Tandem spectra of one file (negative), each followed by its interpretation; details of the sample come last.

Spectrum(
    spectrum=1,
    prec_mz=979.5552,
    data=[(78.9590, 58, "O3P-"), (96.9696, 7, "H2O4P-"), (152.9958, 100, "C3H6O5P-"), (171.0062, 4, "C3H8O6P-"), (433.2356, 30)]
)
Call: Tentative composition C52H84O15P-. Energy setting: 27.5.

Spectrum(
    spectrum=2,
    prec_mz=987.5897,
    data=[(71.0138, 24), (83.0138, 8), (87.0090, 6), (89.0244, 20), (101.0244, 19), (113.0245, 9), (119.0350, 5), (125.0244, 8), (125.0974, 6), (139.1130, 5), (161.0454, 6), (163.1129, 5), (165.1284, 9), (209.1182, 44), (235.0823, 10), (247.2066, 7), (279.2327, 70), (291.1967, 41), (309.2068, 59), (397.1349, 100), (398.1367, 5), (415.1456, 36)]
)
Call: By mass alone: 163.1129 C11H15O-, 139.1130 C9H15O-, 125.0974 C8H13O-, 125.0244 C6H5O3-, 113.0245 C5H5O3-, 101.0244 C4H5O3-, 89.0244 C3H5O3-, 87.0090 C3H3O3-, 83.0138 C4H3O2-, 71.0138 C3H3O2-. Energy setting: 27.5.

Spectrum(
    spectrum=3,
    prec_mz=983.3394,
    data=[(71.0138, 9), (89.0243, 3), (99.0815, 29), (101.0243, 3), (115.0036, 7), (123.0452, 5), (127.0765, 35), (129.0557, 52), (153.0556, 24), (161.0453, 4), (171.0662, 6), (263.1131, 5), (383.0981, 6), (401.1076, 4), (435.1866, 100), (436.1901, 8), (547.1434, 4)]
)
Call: By mass alone: 129.0557 C6H9O3-, 127.0765 C7H11O2-, 123.0452 C7H7O2-, 115.0036 C4H3O4-, 99.0815 C6H11O-, 71.0138 C3H3O2-. Energy setting: 27.5.

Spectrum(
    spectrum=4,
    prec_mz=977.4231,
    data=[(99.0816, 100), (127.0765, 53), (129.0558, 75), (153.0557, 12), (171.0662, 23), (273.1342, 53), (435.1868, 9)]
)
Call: By mass alone: 153.0557 C8H9O3-, 129.0558 C6H9O3-, 127.0765 C7H11O2-, 99.0816 C6H11O-. Energy setting: 27.5.

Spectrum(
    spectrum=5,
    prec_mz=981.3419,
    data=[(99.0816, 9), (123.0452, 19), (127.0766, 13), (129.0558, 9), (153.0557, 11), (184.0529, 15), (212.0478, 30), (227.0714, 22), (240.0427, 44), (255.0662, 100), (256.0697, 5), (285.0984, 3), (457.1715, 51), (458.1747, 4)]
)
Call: By mass alone: 153.0557 C8H9O3-, 129.0558 C6H9O3-, 127.0766 C7H11O2-, 123.0452 C7H7O2-, 99.0816 C6H11O-. Energy setting: 27.5.

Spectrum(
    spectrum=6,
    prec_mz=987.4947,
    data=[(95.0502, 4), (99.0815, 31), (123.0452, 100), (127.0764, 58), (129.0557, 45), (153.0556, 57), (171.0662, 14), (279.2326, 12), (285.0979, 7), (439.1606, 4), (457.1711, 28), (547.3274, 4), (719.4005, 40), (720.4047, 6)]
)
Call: By mass alone: 129.0557 C6H9O3-, 127.0764 C7H11O2-, 123.0452 C7H7O2-, 99.0815 C6H11O-. Energy setting: 27.5.

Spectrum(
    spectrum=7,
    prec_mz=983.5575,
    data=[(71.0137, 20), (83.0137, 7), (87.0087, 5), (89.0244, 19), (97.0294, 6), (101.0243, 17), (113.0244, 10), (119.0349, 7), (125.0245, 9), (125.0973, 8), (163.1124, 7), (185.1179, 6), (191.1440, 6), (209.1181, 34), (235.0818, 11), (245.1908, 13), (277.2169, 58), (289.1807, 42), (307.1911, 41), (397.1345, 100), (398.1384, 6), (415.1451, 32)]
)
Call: By mass alone: 125.0973 C8H13O-, 125.0245 C6H5O3-, 113.0244 C5H5O3-, 101.0243 C4H5O3-, 97.0294 C5H5O2-, 89.0244 C3H5O3-, 87.0087 C3H3O3-, 83.0137 C4H3O2-, 71.0137 C3H3O2-. Energy setting: 27.5.

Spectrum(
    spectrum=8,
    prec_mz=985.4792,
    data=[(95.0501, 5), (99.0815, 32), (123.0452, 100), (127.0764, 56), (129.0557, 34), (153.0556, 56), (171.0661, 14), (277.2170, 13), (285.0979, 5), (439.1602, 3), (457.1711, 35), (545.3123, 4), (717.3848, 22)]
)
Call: By mass alone: 129.0557 C6H9O3-, 127.0764 C7H11O2-, 123.0452 C7H7O2-, 99.0815 C6H11O-. Energy setting: 27.5.

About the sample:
Organism listed for the study: Bletilla striata
Acquired on: Q Exactive
Study: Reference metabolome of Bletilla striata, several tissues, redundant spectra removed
